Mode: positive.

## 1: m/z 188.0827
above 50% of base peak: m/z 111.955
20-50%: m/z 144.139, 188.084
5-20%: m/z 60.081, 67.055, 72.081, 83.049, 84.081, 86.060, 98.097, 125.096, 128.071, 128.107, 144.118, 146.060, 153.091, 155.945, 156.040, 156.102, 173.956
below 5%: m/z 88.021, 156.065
Low-mass fragments fit 146.060 C9H8NO+, 128.107 C7H14NO+, 125.096 C8H13O+, 98.097 C6H12N+, 86.060 C4H8NO+, 84.081 C5H10N+, 83.049 C5H7O+, 72.081 C4H10N+, 67.055 C5H7+, 60.081 C3H10N+. Elutes at 10.2 min.

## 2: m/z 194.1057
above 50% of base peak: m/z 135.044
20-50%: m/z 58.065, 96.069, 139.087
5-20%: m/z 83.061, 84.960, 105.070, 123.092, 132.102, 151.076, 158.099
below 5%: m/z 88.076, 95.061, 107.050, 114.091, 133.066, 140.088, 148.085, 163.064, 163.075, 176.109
Low-mass fragments fit 151.076 C9H11O2+, 139.087 C7H11N2O+, 123.092 C7H11N2+, 83.061 C4H7N2+, 58.065 C3H8N+. Elutes at 10.2 min.

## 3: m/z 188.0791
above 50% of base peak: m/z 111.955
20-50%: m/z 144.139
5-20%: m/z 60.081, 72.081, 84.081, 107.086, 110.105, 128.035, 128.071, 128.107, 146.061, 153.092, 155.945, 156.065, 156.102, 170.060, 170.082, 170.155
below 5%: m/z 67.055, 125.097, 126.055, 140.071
Low-mass fragments fit 128.071 C6H10NO2+, 128.035 C5H6NO3+, 84.081 C5H10N+, 72.081 C4H10N+. Elutes at 10.3 min.

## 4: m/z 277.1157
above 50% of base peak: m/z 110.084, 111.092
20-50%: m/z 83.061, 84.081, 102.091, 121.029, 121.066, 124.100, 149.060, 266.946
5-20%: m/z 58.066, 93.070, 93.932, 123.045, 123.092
Low-mass fragments fit 123.092 C7H11N2+, 123.045 C7H7O2+, 111.092 C6H11N2+, 93.070 C7H9+, 84.081 C5H10N+, 83.061 C4H7N2+. Elutes at 10.4 min.

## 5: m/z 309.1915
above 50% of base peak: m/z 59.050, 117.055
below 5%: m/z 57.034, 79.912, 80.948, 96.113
Ion formula probably C14H29O7+. Confidence 0.62. Elutes at 10.4 min.
Annotated peaks: 59.050 C3H7O+ | 117.055 C5H9O3+

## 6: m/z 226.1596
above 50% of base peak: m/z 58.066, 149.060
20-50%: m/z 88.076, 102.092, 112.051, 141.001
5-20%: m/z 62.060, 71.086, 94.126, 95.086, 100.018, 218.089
Low-mass fragments fit 95.086 C7H11+, 62.060 C2H8NO+. Elutes at 10.4 min.

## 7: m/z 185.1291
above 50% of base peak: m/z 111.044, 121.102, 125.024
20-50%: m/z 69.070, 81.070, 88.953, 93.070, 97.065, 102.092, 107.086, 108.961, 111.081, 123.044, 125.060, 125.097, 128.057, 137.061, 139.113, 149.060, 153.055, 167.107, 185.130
Ion formula probably C9H17N2O2+. The call may need more than this one scan. Elutes at 10.5 min.

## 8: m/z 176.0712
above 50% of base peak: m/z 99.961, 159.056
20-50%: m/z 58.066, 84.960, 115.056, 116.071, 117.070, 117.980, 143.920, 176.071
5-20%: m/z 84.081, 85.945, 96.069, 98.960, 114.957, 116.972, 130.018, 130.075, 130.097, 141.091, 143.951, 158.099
Ion formula probably C10H10NO2+. A better scan would help confirm this. Elutes at 10.6 min.

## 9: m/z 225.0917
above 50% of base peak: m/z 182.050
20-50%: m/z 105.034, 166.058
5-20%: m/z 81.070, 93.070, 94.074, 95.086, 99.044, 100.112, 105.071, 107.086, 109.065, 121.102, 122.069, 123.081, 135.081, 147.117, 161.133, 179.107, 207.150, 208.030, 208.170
Low-mass fragments fit 147.117 C11H15+, 100.112 C6H14N+, 93.070 C7H9+. Elutes at 10.7 min.

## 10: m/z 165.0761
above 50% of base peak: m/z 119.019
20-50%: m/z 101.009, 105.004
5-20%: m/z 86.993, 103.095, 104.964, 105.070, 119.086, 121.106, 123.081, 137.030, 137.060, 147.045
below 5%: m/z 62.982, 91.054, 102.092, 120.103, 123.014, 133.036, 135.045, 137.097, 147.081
Not annotated. Elutes at 10.7 min.

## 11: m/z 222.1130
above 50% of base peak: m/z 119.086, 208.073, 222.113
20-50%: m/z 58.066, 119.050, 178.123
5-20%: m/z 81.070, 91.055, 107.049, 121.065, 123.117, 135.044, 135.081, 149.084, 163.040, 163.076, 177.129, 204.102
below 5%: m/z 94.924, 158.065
Likely formula C12H15NO3 ([M+H]+, ion C12H16NO3+). Confidence 0.77. Elutes at 10.7 min.
Annotated peaks: 58.066 C3H8N+ | 81.070 C6H9+ | 91.055 C7H7+ | 107.049 C7H7O+ | 119.050 C8H7O+ | 119.086 C9H11+ | 121.065 C8H9O+ | 123.117 C9H15+ loss of C3HNO3 | 135.044 C8H7O2+ loss of C4H9NO | 135.081 C9H11O+ loss of C3H5NO2 | 163.040 C9H7O3+ loss of C3H9N | 163.076 C10H11O2+ loss of C2H5NO | 178.123 C11H16NO+ loss of CO2 | 222.113 C12H16NO3+ (precursor)

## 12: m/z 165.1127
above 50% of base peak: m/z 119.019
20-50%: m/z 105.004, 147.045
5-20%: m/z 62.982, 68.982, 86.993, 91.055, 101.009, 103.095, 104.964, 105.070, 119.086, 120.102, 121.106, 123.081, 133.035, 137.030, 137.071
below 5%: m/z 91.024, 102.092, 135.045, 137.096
Low-mass fragments fit 120.102 C5H14NO2+. Elutes at 10.8 min.

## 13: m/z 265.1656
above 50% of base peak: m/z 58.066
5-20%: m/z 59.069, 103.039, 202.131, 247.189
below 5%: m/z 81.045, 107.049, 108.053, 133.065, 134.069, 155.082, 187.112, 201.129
Ion formula probably C12H25O6+. A better scan would help confirm this. Much of the strong signal is not assigned to this ion. Elutes at 10.8 min.

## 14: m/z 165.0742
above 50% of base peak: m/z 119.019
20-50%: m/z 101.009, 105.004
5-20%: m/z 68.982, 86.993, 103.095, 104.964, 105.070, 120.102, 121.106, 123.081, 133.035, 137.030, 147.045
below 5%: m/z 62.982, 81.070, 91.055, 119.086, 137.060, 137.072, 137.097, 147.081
Low-mass fragments fit 105.070 C8H9+. Elutes at 10.8 min.

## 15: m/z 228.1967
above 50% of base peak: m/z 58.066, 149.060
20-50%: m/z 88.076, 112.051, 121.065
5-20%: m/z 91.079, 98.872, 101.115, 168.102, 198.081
Ion formula probably C13H26NO2+. Confidence 0.59. Elutes at 10.9 min.
Annotated peaks: 58.066 C3H8N+ | 88.076 C4H10NO+ | 121.065 C8H9O+

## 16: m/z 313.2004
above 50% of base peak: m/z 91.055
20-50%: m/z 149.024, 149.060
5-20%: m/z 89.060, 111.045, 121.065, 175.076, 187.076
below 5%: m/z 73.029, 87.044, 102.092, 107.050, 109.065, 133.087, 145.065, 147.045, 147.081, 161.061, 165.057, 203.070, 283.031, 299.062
Low-mass fragments fit 121.065 C8H9O+, 111.045 C6H7O2+, 91.055 C7H7+, 89.060 C4H9O2+. Elutes at 10.9 min.

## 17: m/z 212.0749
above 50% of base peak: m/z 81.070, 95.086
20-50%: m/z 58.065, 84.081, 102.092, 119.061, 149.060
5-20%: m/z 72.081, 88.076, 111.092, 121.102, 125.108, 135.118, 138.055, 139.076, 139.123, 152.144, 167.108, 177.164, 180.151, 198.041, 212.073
Ranked ion formulas (unconfirmed): C10H14NO2S+, score 0.52. The first would be C10H13NO2S as [M+H]+. If C10H14NO2S+: assigned ions: 149.060 C9H9O2+, 139.076 C8H11O2+, 138.055 C7H8NO2+, 121.102 C9H13+, 95.086 C7H11+, 88.076 C4H10NO+, 84.081 C5H10N+, 81.070 C6H9+, 72.081 C4H10N+, 58.065 C3H8N+. Elutes at 11.0 min.

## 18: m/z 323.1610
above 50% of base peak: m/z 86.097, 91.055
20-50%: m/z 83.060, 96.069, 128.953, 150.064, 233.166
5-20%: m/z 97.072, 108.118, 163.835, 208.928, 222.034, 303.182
Likely formula C16H22N2O5 ([M+H]+, ion C16H23N2O5+). Confidence 0.75. Elutes at 11.0 min.
Annotated peaks: 83.060 C4H7N2+ | 86.097 C5H12N+ | 91.055 C7H7+ | 233.166 C14H21N2O+ loss of C2H2O4

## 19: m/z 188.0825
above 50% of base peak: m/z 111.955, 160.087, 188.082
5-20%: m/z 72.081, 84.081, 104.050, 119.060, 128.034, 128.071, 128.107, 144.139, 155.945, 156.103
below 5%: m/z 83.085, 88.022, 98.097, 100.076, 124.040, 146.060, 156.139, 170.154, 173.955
Likely formula C10H9N3O ([M+H]+, ion C10H10N3O+). Elutes at 11.0 min.

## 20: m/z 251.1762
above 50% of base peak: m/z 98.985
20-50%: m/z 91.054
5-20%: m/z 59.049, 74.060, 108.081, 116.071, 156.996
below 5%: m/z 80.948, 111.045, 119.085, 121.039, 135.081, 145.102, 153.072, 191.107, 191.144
Low-mass fragments fit 116.071 C5H10NO2+, 108.081 C7H10N+, 91.054 C7H7+, 74.060 C3H8NO+, 59.049 C3H7O+. Elutes at 11.1 min.

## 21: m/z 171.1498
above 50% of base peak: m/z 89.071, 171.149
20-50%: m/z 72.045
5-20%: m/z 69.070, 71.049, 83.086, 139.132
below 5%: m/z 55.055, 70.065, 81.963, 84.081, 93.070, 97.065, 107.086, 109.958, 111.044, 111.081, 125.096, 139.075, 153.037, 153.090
[M+H]+ of C9H18N2O; best candidate, uncertain: 3-Cyclohexyl-1,1-dimethylurea, CN(C)C(=O)NC1CCCCC1. Confidence 0.64. Elutes at 11.1 min.
Annotated peaks: 55.055 C4H7+ | 69.070 C5H9+ | 71.049 C4H7O+ | 72.045 C3H6NO+ loss of C6H13N | 83.086 C6H11+ loss of C3H8N2O | 89.071 C3H9N2O+ loss of C6H10 | 93.070 C7H9+ loss of C2H10N2O | 111.081 C7H11O+ loss of C2H8N2 | 171.149 C9H19N2O+ (precursor)
Possible structures for C9H18N2O [M+H]+ (probability): 3-Cyclohexyl-1,1-dimethylurea, CN(C)C(=O)NC1CCCCC1 (64%) | other (36%)

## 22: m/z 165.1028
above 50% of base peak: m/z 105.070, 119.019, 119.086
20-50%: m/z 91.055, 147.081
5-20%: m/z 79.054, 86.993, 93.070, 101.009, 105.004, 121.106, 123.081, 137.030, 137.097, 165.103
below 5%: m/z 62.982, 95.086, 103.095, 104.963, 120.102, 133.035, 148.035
Ion formula C9H13N2O+; adduct and structure open. Elutes at 11.1 min.

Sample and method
MS platform: Q Exactive
Preparation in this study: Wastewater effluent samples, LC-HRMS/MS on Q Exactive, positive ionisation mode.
Method: positive mode LC-MS/MS Q Exactive
Material: wastewater effluent
Title: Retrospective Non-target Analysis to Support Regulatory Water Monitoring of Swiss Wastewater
